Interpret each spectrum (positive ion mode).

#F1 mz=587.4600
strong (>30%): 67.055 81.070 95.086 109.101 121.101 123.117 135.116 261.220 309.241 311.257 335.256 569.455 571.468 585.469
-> Fragments with one fitting formula: 123.117 C9H15+, 121.101 C9H13+, 109.101 C8H13+, 95.086 C7H11+, 81.070 C6H9+, 67.055 C5H7+. Formula: undetermined. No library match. tR 1228 s.

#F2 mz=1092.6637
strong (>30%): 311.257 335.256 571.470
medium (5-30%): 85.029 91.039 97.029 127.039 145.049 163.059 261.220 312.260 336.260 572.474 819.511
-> Fragments with one fitting formula: 97.029 C5H5O2+, 91.039 C3H7O3+, 85.029 C4H5O2+. Formula: undetermined. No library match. tR 1276 s.

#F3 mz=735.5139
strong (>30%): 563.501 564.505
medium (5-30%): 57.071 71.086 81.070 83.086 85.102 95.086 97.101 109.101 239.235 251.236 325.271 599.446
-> Fragments with one fitting formula: 109.101 C8H13+, 97.101 C7H13+, 95.086 C7H11+, 85.102 C6H13+, 83.086 C6H11+, 81.070 C6H9+, 71.086 C5H11+, 57.071 C4H9+. Formula: undetermined. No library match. tR 1282 s.

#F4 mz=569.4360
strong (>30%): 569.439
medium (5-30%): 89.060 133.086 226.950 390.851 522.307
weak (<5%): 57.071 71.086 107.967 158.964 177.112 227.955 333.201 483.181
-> Fragments with one fitting formula: 89.060 C4H9O2+, 71.086 C5H11+, 57.071 C4H9+. Commonly read as 89.060 (polyethylene glycol unit), though other structures fit. Formula: undetermined. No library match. tR 1242 s.

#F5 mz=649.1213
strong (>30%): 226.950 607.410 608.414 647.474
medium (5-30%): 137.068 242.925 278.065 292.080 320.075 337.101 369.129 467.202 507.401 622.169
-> Formula: undetermined. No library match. tR 1259 s.

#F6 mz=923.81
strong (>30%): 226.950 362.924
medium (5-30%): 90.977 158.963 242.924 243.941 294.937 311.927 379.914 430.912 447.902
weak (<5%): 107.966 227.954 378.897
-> Probably not a sample metabolite as such: salt cluster ion, C13H16NO24Na12K2+. Estimated probability 0.76. tR 1271 s.

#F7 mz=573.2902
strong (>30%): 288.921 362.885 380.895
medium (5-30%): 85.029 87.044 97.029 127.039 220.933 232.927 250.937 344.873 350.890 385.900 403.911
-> Fragments with one fitting formula: 97.029 C5H5O2+, 87.044 C4H7O2+, 85.029 C4H5O2+. Formula: undetermined. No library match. tR 1285 s.

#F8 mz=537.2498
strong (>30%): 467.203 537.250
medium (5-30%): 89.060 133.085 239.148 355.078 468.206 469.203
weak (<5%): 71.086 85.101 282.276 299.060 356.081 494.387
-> Fragments with one fitting formula: 89.060 C4H9O2+, 85.101 C6H13+, 71.086 C5H11+. Formula: undetermined. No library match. tR 1231 s.

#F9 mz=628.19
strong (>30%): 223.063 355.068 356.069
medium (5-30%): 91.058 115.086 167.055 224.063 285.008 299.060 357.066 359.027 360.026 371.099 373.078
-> Likely siloxane background ion. Estimated probability 0.95. tR 1253 s.

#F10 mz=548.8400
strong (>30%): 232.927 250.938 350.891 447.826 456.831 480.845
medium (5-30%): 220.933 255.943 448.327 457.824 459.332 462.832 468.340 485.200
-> Likely inorganic or metal-containing ion. Estimated probability 0.80. tR 1303 s.

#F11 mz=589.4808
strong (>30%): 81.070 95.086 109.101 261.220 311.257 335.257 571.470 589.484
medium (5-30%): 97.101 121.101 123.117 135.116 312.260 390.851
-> Fragments with one fitting formula: 123.117 C9H15+, 121.101 C9H13+, 109.101 C8H13+, 97.101 C7H13+, 95.086 C7H11+, 81.070 C6H9+. Formula: undetermined. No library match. tR 1278 s.

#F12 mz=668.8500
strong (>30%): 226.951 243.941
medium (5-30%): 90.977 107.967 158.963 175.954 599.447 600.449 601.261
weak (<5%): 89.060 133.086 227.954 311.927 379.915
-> Likely inorganic or metal-containing ion. Estimated probability 0.80. tR 1266 s.

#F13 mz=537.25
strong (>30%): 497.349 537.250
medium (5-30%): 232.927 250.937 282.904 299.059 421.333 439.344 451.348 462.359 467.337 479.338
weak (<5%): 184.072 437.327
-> Formula: undetermined. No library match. tR 1286 s.

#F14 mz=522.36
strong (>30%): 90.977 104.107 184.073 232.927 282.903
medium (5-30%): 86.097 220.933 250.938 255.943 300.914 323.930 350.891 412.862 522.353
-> Fragments with one fitting formula: 104.107 C5H14NO+, 86.097 C5H12N+. Commonly read as 104.107 (choline), though other structures fit. Formula: undetermined. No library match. tR 1303 s.

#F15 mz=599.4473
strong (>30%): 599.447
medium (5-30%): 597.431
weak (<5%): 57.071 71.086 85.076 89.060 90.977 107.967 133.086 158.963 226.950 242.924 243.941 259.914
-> Fragments with one fitting formula: 89.060 C4H9O2+, 85.076 C4H9N2+, 71.086 C5H11+, 57.071 C4H9+. Commonly read as 89.060 (polyethylene glycol unit), though other structures fit. Formula: undetermined. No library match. tR 1279 s.

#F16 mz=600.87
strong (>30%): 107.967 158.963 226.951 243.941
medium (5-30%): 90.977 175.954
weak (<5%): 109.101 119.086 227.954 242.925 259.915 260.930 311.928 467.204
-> Likely inorganic or metal-containing ion. Estimated probability 0.80. tR 1265 s.

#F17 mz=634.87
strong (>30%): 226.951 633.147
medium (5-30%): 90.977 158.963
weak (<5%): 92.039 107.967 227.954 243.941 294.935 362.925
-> Likely inorganic or metal-containing ion. Estimated probability 0.80. tR 1264 s.

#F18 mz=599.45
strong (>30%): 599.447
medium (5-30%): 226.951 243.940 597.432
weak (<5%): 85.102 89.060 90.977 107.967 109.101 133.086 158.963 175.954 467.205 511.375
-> Fragments with one fitting formula: 109.101 C8H13+, 89.060 C4H9O2+, 85.102 C6H13+. Formula: undetermined. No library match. tR 1237 s.

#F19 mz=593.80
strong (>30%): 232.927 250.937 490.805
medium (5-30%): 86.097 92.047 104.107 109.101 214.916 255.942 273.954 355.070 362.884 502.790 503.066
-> Fragments with one fitting formula: 109.101 C8H13+, 104.107 C5H14NO+, 86.097 C5H12N+. Commonly read as 104.107 (choline), though other structures fit. Formula: undetermined. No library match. tR 1300 s.

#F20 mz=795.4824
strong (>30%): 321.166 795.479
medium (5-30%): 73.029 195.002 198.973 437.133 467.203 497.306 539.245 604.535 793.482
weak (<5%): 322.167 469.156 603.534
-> Fragments with one fitting formula: 73.029 C3H5O2+. Formula: undetermined. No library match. tR 1236 s.

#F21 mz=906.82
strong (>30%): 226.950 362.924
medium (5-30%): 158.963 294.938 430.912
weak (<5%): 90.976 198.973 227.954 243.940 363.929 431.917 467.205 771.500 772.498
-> Probably not a sample metabolite as such: salt cluster ion, C13H13O26Na14+. Estimated probability 0.90. tR 1270 s.

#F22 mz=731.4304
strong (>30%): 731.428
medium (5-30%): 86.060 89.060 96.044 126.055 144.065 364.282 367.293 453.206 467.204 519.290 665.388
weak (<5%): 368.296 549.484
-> Fragments with one fitting formula: 96.044 C5H6NO+, 89.060 C4H9O2+, 86.060 C4H8NO+. Commonly read as 89.060 (polyethylene glycol unit), though other structures fit. Formula: undetermined. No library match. tR 1248 s.

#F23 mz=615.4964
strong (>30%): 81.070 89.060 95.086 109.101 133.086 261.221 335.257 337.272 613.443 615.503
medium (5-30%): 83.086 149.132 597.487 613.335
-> Fragments with one fitting formula: 149.132 C11H17+, 109.101 C8H13+, 95.086 C7H11+, 89.060 C4H9O2+, 83.086 C6H11+, 81.070 C6H9+. Commonly read as 89.060 (polyethylene glycol unit), though other structures fit. Formula: undetermined. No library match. tR 1282 s.

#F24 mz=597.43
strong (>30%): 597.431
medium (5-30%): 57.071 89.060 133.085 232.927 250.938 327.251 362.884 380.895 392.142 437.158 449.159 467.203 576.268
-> Fragments with one fitting formula: 89.060 C4H9O2+, 57.071 C4H9+. Commonly read as 89.060 (polyethylene glycol unit), though other structures fit. Formula: undetermined. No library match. tR 1285 s.

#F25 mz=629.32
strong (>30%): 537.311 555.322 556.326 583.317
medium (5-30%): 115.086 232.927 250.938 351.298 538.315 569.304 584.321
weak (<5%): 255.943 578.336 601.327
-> Fragments with one fitting formula: 115.086 C5H11N2O+. Formula: undetermined. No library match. tR 1288 s.

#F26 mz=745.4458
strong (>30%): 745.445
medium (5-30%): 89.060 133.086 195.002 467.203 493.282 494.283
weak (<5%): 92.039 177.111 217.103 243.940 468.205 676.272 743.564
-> Fragments with one fitting formula: 89.060 C4H9O2+. Commonly read as 89.060 (polyethylene glycol unit), though other structures fit. Formula: undetermined. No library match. tR 1247 s.

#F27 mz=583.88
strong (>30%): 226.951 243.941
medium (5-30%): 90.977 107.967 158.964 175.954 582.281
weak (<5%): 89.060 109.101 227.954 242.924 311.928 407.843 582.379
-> Likely inorganic or metal-containing ion. Estimated probability 0.80. tR 1260 s.

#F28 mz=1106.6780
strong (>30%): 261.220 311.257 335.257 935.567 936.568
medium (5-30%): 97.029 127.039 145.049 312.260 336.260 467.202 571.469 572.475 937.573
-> Fragments with one fitting formula: 97.029 C5H5O2+. Formula: undetermined. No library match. tR 1230 s.

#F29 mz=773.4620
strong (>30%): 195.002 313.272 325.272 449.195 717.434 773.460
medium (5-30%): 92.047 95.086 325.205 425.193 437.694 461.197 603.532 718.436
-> Fragments with one fitting formula: 95.086 C7H11+. Formula: undetermined. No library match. tR 1288 s.

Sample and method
Source: Nostoc punctiforme
Instrument: Q Exactive
Preparation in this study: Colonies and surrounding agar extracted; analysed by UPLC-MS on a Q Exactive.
This injection: extract: agar surrounding colonies; genotype: pks2 knockout; strain: ATCC 29133 (PCC 73102)
Dataset: Nostoc punctiforme ATCC 29133
